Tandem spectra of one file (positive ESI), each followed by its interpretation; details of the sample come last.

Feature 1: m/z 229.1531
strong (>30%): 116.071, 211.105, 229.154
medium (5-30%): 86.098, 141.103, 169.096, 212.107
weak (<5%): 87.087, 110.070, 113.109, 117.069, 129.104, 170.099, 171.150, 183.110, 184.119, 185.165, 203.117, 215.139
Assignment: C11H21N2O3+; most likely C11H20N2O3 as [M+H]+. No structure assigned. Elutes at 62 s.

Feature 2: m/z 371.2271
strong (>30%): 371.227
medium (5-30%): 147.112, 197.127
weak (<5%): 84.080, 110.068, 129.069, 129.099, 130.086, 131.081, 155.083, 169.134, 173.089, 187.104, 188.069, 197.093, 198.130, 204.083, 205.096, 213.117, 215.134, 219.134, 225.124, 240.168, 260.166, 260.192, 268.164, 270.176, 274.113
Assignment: C17H31N4O5+; most likely C17H30N4O5 as [M+H]+. No structure assigned. A better scan would help confirm this. Confidence 0.78. Elutes at 55 s.
Candidates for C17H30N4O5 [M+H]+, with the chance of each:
  Pyroglutamylisoleucyllysine, CCC(C)C(NC(=O)C1CCC(=O)N1)C(=O)NC(CCCCN)C(=O)O (10%)
  PyroGlu-Leu-Lys, CC(C)CC(NC(=O)C1CCC(=O)N1)C(=O)NC(CCCCN)C(=O)O (9%)
  other (81%)
Peak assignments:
  371.227 C17H31N4O5+ precursor
  268.164 C13H22N3O3+
  260.166 C16H22NO2+
  240.168 C12H22N3O2+
  225.124 C11H17N2O3+
  219.134 C9H19N2O4+
  213.117 C5H17N4O5+
  204.083 C15H10N+
  197.127 C10H17N2O2+
  197.093 C9H13N2O3+
  188.069 C11H10NO2+
  169.134 C9H17N2O+
  155.083 C12H11+
  147.112 C6H15N2O2+
  131.081 C5H11N2O2+
  130.086 C6H12NO2+
  129.069 C10H9+
  84.080 C5H10N+

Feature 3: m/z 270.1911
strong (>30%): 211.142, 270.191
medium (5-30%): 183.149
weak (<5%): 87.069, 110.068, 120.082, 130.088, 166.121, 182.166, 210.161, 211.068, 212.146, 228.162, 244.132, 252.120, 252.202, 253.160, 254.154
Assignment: [M+H]+ of C12H23N5O2; a weak lead is cyclo(L-Leu-Arg), CC(C)CC1NC(=O)C(CCCNC(=N)N)NC1=O or something close to it. Class: Carboxylic acids and derivatives. Confidence 0.50. Elutes at 59 s.
Candidates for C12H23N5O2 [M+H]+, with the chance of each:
  cyclo(L-Leu-Arg), CC(C)CC1NC(=O)C(CCCNC(=N)N)NC1=O (36%)
  CCC(C)C1NC(=O)C(CCCNC(=N)N)NC1=O (in silico) (8%)
  other (56%)
Peak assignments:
  270.191 C12H24N5O2+ precursor
  210.161 C11H20N3O+ (CH4N2O lost)
  183.149 C10H19N2O+ (C2H5N3O lost)

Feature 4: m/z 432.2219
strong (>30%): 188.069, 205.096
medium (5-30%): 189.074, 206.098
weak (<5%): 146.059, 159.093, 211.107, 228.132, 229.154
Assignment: [M+H]+ of C21H29N5O5; a weak lead is CC(C)CC(NC(=O)C(N)CC(N)=O)C(=O)NC(Cc1c[nH]c2ccccc12)C(=O)O or something close to it. Class: Polypeptides. Confidence 0.52. Elutes at 62 s.
Candidates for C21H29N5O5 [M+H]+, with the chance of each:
  CC(C)CC(NC(=O)C(N)CC(N)=O)C(=O)NC(Cc1c[nH]c2ccccc12)C(=O)O (23%)
  CCC(C)C(NC(=O)C(N)CC(N)=O)C(=O)NC(Cc1c[nH]c2ccccc12)C(=O)O (7%)
  other (70%)
Peak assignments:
  205.096 C11H13N2O2+

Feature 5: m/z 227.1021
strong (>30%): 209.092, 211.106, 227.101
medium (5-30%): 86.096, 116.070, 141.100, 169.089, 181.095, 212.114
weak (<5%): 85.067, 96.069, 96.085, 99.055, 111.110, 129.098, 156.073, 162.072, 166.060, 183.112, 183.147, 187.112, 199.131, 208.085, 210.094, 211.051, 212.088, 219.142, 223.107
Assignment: Best ion formula, uncertain: C10H15N2O4+. Confidence 0.66. Elutes at 54 s.
Candidates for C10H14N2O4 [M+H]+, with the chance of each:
  Cyclo(Pro-Glu), O=C(O)CCC1NC(=O)C2CCCN2C1=O (35%)
  other (65%)
Peak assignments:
  227.101 C10H15N2O4+ precursor
  209.092 C10H13N2O3+ (H2O lost)
  183.112 C9H15N2O2+ (CO2 lost)
  181.095 C9H13N2O2+ (CH2O2 lost)
  141.100 C7H13N2O+ (C3H2O3 lost)
  116.070 C5H10NO2+
  86.096 C5H12N+

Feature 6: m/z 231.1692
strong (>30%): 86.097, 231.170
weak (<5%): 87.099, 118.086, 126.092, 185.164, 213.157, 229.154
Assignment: [M+H]+ of C11H22N2O3; a weak lead is H-Ile-Val-OH, CCC(C)C(N)C(=O)NC(C(=O)O)C(C)C or something close to it. Class: Carboxylic acids and derivatives. Confidence 0.51. Elutes at 50 s.
Candidates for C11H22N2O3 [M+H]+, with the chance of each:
  H-Ile-Val-OH, CCC(C)C(N)C(=O)NC(C(=O)O)C(C)C (51%)
  Leucylvaline, CC(C)CC(N)C(=O)NC(C(=O)O)C(C)C (6%)
  other (43%)
Peak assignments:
  231.170 C11H23N2O3+ precursor
  185.164 C10H21N2O+ (CH2O2 lost)
  118.086 C5H12NO2+
  86.097 C5H12N+

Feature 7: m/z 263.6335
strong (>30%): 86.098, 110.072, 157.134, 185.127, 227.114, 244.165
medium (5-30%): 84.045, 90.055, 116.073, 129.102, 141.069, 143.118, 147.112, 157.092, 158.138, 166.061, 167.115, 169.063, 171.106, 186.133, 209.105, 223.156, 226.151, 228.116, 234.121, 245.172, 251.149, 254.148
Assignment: Unassigned. Elutes at 48 s.

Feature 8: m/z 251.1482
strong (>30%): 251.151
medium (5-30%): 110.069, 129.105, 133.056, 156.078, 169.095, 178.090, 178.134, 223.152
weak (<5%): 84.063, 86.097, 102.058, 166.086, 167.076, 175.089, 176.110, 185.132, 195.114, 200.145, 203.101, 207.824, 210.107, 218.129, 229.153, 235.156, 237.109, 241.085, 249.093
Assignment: Best ion formula, uncertain: C12H19N4O2+. A better scan would help confirm this. Elutes at 48 s.

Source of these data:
Species: Staphylococcus caprae
Acquired on: maXis
Extract: methanol
Material: bacterial culture supernatant extract
Medium: Tryptic Soy Broth
Setting: healthy human skin isolate
Study: Staphylococcus healthy skin isolates
Repository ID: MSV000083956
